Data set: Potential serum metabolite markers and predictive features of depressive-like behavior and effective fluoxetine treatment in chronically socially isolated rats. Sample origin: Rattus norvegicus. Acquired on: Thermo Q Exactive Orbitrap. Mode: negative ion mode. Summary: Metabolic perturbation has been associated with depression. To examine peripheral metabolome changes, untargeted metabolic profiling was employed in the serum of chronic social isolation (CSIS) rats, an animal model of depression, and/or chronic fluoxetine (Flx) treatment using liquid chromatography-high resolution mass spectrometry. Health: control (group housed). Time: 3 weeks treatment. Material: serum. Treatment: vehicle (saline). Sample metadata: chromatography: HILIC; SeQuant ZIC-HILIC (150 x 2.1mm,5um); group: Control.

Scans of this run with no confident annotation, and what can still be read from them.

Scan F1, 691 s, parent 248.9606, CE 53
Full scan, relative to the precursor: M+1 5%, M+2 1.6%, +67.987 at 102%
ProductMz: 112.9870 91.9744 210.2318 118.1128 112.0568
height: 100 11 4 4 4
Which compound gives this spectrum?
Reads as inorganic or metal-containing ion. Confidence 0.65.

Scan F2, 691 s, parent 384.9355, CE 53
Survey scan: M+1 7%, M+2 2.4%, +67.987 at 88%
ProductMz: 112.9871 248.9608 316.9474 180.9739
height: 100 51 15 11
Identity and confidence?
Likely salt cluster ion: C6O6F9Na2-. Confidence 0.96.

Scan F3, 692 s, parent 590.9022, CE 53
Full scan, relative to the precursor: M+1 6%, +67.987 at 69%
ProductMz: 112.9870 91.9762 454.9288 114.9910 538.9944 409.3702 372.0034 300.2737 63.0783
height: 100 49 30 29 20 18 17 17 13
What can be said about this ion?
Reads as inorganic or metal-containing ion. Confidence 0.80.

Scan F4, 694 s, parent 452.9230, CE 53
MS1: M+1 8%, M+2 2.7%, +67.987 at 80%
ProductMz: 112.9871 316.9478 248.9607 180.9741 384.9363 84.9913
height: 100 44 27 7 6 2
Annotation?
Reads as inorganic or metal-containing ion. Confidence 0.80.

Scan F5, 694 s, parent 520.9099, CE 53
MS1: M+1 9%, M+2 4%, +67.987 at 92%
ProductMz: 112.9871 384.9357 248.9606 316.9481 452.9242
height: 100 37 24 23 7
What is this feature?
Reads as inorganic or metal-containing ion. Confidence 0.80.

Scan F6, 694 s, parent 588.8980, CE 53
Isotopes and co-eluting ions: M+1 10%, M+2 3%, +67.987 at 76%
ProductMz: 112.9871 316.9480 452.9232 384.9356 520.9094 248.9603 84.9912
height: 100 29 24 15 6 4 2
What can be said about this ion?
Reads as inorganic or metal-containing ion. Confidence 0.80.

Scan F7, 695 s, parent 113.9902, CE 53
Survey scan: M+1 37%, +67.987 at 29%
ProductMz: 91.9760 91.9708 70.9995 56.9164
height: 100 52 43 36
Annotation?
Reads as inorganic or metal-containing ion. Confidence 0.65.

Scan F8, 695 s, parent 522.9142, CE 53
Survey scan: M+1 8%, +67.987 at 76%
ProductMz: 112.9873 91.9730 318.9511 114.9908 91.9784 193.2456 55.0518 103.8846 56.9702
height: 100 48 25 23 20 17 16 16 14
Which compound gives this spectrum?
Reads as inorganic or metal-containing ion. Confidence 0.80.

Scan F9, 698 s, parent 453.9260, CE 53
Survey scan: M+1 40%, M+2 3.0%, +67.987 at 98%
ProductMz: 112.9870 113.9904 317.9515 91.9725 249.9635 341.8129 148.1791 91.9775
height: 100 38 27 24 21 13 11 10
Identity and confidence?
Reads as inorganic or metal-containing ion. Confidence 0.80.

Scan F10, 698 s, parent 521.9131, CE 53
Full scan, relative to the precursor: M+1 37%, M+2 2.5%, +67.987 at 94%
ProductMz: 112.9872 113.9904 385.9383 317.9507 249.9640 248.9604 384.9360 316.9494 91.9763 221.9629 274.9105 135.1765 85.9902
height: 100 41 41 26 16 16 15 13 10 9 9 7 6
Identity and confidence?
Reads as inorganic or metal-containing ion. Confidence 0.80.

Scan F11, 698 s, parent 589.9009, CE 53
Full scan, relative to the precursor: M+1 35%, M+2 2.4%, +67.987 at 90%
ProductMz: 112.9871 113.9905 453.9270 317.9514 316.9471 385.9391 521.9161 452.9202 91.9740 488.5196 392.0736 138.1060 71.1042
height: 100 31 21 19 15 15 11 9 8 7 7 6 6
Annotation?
Reads as inorganic or metal-containing ion. Confidence 0.80.

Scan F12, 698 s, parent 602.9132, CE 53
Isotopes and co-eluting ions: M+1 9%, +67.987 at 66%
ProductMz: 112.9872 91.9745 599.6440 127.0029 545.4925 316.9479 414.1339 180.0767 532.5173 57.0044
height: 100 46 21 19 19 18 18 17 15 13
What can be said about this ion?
Reads as inorganic or metal-containing ion. This scan alone may not settle the call. Confidence 0.78.

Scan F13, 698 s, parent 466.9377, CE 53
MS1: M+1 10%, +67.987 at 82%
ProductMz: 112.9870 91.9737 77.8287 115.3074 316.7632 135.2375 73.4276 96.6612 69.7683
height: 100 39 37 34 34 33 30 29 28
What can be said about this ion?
Reads as inorganic or metal-containing ion. This scan alone may not settle the call. Confidence 0.78.

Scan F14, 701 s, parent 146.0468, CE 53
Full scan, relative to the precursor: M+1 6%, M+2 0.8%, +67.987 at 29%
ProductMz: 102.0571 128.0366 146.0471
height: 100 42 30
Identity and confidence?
Neutral losses: H2O to 128.0366, CO2 to 102.0571.

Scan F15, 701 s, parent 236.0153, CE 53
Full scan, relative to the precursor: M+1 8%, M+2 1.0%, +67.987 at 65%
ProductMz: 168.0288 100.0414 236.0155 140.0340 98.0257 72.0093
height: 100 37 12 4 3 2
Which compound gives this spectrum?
Likely salt cluster ion: C6H8NO6Na2-. Confidence 0.97.

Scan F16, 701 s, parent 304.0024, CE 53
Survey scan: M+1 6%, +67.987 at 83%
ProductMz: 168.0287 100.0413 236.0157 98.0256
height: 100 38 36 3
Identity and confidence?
Likely salt cluster ion: C7H9NO8Na3-. Confidence 0.97.
